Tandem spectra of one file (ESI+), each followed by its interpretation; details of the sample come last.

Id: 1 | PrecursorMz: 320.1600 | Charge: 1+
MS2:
[60.045,6] "C2H6NO+"
[70.065,71] "C4H8N+"
[72.081,100] "C4H10N+"
[84.045,19] "C4H6NO+"
[84.081,49] "C5H10N+"
[86.097,81] "C5H12N+"
[87.100,8]
[88.039,16] "C3H6NO2+"
[98.060,9] "C5H8NO+"
[102.055,8] "C4H8NO2+"
[104.053,26]
[110.071,8] "C5H8N3+"
[116.071,22] "C5H10NO2+"
[120.081,11] "C8H10N+"
[129.102,11] "C6H13N2O+"
[132.102,19] "C6H14NO2+"
[136.076,8] "C8H10NO+"
[143.118,75] "C7H15N2O+"
[146.062,7]
[148.060,24] "C5H10NO4+"
[150.058,30]
[159.092,9] "C10H11N2+"
[171.113,29] "C8H15N2O2+"
[173.128,20] "C8H17N2O2+"
[204.112,6]
[217.136,9]
[275.140,8] "C15H19N2O3+ (loss of CH3NO)"
[320.157,30] "precursor"
ID: Tentative composition C16H22N3O4+. Another ion of the same compound would help confirm this. RT = 52 s

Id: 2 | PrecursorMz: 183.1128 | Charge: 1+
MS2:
[56.943,3]
[70.065,3]
[72.081,100] "C4H10N+"
[72.937,10]
[75.027,5]
[80.050,4] "C5H6N+"
[90.948,6]
[113.964,94]
[120.081,3]
[122.096,84] "C8H12N+ (loss of CH3NO2)"
[123.100,4]
[131.974,44]
[136.076,2]
[137.060,8] "C8H9O2+ (loss of CH6N2)"
[138.091,5] "C8H12NO+ (loss of CH3NO)"
[139.123,26] "C8H15N2+ (loss of CO2)"
[141.959,16]
[147.091,3]
[154.991,2]
[159.969,19]
ID: Tentative composition C9H15N2O2+. Another ion of the same compound would help confirm this. RT = 54 s

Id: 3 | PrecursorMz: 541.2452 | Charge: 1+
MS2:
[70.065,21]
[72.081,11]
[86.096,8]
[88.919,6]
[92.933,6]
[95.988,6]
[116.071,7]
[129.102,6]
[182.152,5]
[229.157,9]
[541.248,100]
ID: By mass alone: 116.071 C5H10NO2+, 86.096 C5H12N+, 72.081 C4H10N+, 70.065 C4H8N+. Commonly read as 86.096 (leucine or isoleucine immonium), 70.065 (proline immonium), though other structures fit. RT = 55 s

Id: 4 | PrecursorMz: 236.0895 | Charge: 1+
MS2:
[60.045,1] "C2H6NO+"
[69.070,2] "C5H9+"
[70.065,11] "C4H8N+"
[72.081,9] "C4H10N+"
[84.044,2] "C4H6NO+"
[84.081,8] "C5H10N+"
[86.097,18] "C5H12N+"
[99.080,1] "C6H11O+"
[109.076,5]
[114.055,2] "C5H8NO2+"
[118.086,3] "C5H12NO2+"
[120.042,12] "C5H7NNaO+"
[120.081,20] "C8H10N+"
[129.102,5]
[138.065,6]
[141.091,2] "C8H13O2+ (loss of C2H2NNaO2)"
[142.049,6] "C6H8NO3+ (loss of C4H7NaO)"
[147.113,2]
[148.112,2]
[166.086,11] "C9H12NO2+ (loss of CH3NaO2)"
[190.096,8]
[190.122,6]
[191.081,2]
[191.117,2]
[194.999,5]
[217.071,3]
[219.107,2]
[236.088,100] "precursor"
ID: Tentative composition C10H15NNaO4+. RT = 55 s

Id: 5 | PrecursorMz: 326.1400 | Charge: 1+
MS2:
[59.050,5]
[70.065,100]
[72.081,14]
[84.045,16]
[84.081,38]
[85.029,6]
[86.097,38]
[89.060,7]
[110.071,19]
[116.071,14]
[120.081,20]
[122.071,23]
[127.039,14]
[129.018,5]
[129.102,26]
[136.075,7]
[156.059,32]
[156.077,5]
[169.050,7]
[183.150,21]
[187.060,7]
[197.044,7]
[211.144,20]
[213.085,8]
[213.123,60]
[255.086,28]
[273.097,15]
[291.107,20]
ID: By mass alone: 127.039 C6H7O3+, 122.071 C6H8N3+, 120.081 C8H10N+, 116.071 C5H10NO2+, 110.071 C5H8N3+, 89.060 C4H9O2+, 86.097 C5H12N+, 85.029 C4H5O2+, 84.081 C5H10N+, 84.045 C4H6NO+, 72.081 C4H10N+, 70.065 C4H8N+, 59.050 C3H7O+. Commonly read as 120.081 (phenylalanine immonium), 110.071 (histidine immonium), 86.097 (leucine or isoleucine immonium), though other structures fit. RT = 57 s

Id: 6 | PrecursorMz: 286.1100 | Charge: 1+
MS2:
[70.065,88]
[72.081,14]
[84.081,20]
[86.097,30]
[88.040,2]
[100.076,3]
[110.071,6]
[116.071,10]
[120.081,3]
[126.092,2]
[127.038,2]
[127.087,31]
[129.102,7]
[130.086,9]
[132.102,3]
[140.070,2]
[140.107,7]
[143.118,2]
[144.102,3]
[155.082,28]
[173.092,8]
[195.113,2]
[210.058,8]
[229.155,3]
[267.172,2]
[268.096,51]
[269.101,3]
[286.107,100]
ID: By mass alone: 116.071 C5H10NO2+, 86.097 C5H12N+, 84.081 C5H10N+, 72.081 C4H10N+, 70.065 C4H8N+. Commonly read as 86.097 (leucine or isoleucine immonium), 84.081 (lysine or pipecolate immonium), 70.065 (proline immonium), though other structures fit. RT = 60 s

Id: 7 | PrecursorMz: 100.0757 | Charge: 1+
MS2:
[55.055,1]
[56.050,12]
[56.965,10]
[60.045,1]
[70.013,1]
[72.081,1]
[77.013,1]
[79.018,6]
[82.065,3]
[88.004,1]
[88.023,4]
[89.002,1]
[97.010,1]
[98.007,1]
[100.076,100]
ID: Tentative composition C5H10NO+. May be an in-source fragment. RT = 60 s

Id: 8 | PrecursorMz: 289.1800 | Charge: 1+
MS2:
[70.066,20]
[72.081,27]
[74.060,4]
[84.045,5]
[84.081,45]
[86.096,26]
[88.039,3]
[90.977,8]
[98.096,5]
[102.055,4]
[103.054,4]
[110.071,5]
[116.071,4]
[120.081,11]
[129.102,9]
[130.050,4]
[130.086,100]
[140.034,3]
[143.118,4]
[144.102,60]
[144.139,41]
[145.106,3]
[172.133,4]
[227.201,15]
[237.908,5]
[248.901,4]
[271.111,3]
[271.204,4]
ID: By mass alone: 144.139 C8H18NO+, 98.096 C6H12N+, 86.096 C5H12N+, 84.081 C5H10N+, 84.045 C4H6NO+, 72.081 C4H10N+, 70.066 C4H8N+. Commonly read as 86.096 (leucine or isoleucine immonium), 84.081 (lysine or pipecolate immonium), 70.066 (proline immonium), though other structures fit. RT = 62 s

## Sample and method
Source: Homo sapiens
Instrument: Q Exactive
Preparation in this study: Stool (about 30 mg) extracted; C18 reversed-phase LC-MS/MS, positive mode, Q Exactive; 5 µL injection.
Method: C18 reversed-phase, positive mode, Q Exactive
Material: feces
Clinical group: inflammatory bowel disease
Study: SEED - Hyperbaric
Keywords: stool
